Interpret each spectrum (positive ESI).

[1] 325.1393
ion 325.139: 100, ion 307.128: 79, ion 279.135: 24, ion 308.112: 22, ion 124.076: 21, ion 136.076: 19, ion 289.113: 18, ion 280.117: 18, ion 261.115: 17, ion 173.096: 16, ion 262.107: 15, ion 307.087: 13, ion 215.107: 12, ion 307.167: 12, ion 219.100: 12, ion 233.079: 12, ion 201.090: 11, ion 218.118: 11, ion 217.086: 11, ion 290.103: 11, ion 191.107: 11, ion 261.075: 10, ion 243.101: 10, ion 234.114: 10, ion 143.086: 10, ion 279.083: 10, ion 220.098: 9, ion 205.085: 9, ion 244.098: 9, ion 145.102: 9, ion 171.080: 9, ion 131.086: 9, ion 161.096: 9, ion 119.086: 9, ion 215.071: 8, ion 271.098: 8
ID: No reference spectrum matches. No confident formula. Small ions: 143.086 C11H11+, 136.076 C8H10NO+, 131.086 C10H11+, 124.076 C7H10NO+, 119.086 C9H11+. Commonly read as 136.076 (tyrosine immonium), though other structures fit. RT = 2.9 min

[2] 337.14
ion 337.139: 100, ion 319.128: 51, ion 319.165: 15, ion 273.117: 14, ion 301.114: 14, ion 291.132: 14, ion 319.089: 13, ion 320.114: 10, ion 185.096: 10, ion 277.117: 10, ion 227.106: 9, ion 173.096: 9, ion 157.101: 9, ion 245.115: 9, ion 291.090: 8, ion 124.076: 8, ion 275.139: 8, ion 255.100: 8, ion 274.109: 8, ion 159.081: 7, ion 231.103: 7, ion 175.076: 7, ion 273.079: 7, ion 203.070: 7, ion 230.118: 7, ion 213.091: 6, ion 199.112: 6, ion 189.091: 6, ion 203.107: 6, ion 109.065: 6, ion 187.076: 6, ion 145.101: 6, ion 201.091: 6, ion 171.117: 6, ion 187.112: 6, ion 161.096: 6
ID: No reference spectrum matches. No confident formula. Small ions: 171.117 C13H15+, 124.076 C7H10NO+, 109.065 C7H9O+. RT = 2.9 min

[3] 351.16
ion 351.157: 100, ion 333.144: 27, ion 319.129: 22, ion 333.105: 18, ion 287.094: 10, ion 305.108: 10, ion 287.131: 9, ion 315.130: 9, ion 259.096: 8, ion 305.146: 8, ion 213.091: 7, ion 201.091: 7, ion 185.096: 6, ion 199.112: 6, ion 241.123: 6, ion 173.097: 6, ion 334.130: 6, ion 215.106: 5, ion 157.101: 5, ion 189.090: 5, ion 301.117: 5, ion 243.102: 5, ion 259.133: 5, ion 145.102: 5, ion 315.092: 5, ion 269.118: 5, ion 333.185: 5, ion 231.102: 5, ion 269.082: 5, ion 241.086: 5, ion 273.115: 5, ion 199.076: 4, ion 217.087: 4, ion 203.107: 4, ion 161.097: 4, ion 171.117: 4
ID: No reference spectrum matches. No confident formula. Small ions: 171.117 C13H15+. RT = 3.0 min

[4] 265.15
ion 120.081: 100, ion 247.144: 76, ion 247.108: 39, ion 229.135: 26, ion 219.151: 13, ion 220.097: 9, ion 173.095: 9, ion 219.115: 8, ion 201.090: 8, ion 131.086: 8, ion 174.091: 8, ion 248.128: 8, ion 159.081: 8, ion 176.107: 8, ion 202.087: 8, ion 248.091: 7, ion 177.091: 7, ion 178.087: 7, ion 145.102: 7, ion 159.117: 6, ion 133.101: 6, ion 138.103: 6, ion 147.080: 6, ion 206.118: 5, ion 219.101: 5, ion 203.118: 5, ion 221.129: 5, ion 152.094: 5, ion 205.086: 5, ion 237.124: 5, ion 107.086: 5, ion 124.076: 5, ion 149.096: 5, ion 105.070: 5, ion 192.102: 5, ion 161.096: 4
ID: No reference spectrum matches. No confident formula. Small ions: 152.094 C6H10N5+, 138.103 C7H12N3+, 120.081 C8H10N+. Commonly read as 120.081 (phenylalanine immonium), though other structures fit. RT = 3.0 min

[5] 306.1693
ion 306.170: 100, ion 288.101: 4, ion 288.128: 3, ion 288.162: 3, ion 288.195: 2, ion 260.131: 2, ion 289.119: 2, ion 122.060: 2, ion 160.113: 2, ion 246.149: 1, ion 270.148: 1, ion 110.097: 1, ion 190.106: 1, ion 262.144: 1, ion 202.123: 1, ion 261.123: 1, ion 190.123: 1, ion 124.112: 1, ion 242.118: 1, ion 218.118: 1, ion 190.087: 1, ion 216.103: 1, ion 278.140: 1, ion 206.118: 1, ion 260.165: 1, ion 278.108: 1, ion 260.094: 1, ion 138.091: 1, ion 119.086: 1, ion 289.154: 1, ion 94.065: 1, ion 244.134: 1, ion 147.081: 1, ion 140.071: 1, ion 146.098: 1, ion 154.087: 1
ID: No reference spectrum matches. No confident formula. Small ions: 160.113 C11H14N+, 154.087 C8H12NO2+, 140.071 C7H10NO2+, 138.091 C8H12NO+, 124.112 C8H14N+, 122.060 C7H8NO+, 119.086 C9H11+, 110.097 C7H12N+, 94.065 C6H8N+. RT = 2.8 min

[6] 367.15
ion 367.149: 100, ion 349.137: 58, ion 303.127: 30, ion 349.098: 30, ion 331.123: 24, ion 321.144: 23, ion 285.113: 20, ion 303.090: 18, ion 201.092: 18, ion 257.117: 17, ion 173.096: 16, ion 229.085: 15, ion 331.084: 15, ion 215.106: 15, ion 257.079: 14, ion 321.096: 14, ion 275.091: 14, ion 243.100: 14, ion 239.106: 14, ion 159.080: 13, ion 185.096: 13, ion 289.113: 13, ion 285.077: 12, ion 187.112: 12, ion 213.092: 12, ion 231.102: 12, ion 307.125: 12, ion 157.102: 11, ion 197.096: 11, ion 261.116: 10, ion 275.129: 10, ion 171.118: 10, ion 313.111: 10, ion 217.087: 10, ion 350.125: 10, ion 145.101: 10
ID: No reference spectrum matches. No confident formula. Small ions: 171.118 C13H15+. RT = 2.9 min

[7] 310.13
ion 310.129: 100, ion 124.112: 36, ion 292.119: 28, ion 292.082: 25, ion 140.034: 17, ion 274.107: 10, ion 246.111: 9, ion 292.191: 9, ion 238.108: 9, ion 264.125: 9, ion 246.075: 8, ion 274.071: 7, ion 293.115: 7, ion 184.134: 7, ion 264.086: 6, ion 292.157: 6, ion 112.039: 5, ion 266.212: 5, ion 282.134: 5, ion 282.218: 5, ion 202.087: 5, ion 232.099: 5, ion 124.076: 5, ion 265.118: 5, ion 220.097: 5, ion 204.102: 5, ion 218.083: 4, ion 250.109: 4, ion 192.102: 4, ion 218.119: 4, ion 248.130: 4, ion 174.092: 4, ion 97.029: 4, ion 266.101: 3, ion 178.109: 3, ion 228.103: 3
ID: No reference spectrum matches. No confident formula. Small ions: 140.034 C6H6NO3+, 124.112 C8H14N+, 124.076 C7H10NO+, 112.039 C5H6NO2+, 97.029 C5H5O2+. RT = 2.8 min

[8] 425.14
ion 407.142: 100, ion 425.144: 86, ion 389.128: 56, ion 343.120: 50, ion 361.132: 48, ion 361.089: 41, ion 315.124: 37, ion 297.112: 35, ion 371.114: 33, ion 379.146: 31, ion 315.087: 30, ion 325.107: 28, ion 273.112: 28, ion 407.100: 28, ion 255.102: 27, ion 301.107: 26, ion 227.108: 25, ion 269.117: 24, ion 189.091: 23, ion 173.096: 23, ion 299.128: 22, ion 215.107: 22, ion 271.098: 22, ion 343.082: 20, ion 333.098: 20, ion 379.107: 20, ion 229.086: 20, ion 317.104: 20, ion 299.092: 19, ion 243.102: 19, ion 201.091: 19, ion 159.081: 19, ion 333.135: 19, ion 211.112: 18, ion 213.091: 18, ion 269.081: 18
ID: Likely calcium adduct ion: CaC15H31NO8S+. (p = 0.70). RT = 3.0 min

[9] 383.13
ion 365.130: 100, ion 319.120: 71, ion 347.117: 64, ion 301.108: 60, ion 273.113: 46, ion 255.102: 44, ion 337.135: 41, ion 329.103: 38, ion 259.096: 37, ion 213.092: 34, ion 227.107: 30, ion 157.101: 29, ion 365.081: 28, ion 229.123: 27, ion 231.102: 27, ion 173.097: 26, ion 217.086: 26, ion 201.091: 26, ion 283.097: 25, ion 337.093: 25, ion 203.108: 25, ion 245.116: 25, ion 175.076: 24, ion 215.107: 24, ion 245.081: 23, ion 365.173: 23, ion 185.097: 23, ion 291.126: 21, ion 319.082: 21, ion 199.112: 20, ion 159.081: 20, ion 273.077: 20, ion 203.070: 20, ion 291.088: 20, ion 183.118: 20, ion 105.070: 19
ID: Likely calcium adduct ion: CaC18H28O4Cl+. (p = 0.62). RT = 2.8 min

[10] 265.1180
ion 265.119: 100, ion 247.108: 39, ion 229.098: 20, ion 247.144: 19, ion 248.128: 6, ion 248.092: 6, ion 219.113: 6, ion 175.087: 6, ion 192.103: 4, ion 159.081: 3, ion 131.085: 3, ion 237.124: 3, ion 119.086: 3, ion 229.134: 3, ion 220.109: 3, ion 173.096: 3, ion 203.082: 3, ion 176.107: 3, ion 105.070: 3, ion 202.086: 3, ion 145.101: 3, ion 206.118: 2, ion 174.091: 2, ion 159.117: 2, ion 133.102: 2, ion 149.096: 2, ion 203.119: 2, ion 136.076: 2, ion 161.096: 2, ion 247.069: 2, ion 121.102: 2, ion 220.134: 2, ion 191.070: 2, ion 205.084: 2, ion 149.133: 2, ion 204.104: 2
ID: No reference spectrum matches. No confident formula. Small ions: 149.096 C10H13O+, 136.076 C8H10NO+, 133.102 C10H13+, 131.085 C10H11+, 119.086 C9H11+, 105.070 C8H9+. RT = 2.8 min

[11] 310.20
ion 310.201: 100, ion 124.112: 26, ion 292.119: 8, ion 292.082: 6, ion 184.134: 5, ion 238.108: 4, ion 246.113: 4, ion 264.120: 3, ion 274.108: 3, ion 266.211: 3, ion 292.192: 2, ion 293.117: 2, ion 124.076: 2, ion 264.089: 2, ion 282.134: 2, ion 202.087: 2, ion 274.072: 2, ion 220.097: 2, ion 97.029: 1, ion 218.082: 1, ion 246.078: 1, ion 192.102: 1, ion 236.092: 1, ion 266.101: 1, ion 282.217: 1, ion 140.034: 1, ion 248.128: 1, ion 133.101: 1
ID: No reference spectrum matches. No confident formula. Small ions: 124.112 C8H14N+, 124.076 C7H10NO+, 97.029 C5H5O2+. RT = 2.9 min

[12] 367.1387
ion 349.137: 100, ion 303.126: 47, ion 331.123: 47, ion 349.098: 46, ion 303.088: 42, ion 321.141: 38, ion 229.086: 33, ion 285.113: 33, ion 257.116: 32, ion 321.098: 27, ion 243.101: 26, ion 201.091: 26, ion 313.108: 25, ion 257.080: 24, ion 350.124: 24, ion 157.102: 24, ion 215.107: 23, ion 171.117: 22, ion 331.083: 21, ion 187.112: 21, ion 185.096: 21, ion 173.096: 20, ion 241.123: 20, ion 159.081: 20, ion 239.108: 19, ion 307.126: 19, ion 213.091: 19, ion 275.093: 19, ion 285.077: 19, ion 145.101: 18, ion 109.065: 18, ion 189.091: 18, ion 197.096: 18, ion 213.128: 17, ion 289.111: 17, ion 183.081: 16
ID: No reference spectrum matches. No confident formula. Small ions: 171.117 C13H15+, 109.065 C7H9O+. RT = 2.9 min

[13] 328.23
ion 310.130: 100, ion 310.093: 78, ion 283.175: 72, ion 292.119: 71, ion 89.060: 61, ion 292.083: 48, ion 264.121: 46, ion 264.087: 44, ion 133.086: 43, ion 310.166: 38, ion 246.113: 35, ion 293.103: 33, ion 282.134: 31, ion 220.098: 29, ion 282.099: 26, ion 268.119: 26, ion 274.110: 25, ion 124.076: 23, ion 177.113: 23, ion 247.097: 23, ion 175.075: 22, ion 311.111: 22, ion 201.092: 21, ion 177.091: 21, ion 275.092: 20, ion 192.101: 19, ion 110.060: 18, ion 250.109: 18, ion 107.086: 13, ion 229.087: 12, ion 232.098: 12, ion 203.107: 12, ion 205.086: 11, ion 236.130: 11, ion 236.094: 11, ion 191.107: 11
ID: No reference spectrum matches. No confident formula. Small ions: 124.076 C7H10NO+, 110.060 C6H8NO+, 107.086 C8H11+, 89.060 C4H9O2+. Commonly read as 89.060 (polyethylene glycol unit), though other structures fit. RT = 2.9 min

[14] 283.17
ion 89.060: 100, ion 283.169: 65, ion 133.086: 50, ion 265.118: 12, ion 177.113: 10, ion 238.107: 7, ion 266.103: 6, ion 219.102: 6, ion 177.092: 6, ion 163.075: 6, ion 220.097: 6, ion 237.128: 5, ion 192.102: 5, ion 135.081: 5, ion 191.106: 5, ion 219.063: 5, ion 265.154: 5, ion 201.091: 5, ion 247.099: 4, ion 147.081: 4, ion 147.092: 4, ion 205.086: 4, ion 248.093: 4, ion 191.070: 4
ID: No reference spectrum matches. No confident formula. Small ions: 135.081 C9H11O+, 133.086 C6H13O3+, 89.060 C4H9O2+. Commonly read as 133.086 (polyethylene glycol unit), 89.060 (polyethylene glycol unit), though other structures fit. RT = 2.9 min

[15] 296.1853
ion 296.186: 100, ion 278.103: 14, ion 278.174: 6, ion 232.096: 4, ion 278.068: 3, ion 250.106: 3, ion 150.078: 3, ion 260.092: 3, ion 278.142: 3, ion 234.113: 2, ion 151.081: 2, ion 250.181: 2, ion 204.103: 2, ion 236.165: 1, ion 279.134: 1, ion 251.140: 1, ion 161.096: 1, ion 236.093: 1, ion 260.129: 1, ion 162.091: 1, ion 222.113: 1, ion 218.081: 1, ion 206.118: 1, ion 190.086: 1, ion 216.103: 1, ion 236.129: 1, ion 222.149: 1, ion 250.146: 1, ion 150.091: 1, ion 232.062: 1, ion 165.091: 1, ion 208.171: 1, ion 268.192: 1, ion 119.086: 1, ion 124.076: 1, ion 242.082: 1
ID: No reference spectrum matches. No confident formula. Small ions: 165.091 C10H13O2+, 162.091 C10H12NO+, 150.078 C6H8N5+, 124.076 C7H10NO+, 119.086 C9H11+. RT = 2.9 min

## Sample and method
Source given for the study: environmental samples
Instrument: Q Exactive
Latitude and longitude as deposited: 34.85 N, 121.51 W
Method: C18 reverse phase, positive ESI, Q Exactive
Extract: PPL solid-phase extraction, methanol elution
Material: seawater dissolved organic matter
Study: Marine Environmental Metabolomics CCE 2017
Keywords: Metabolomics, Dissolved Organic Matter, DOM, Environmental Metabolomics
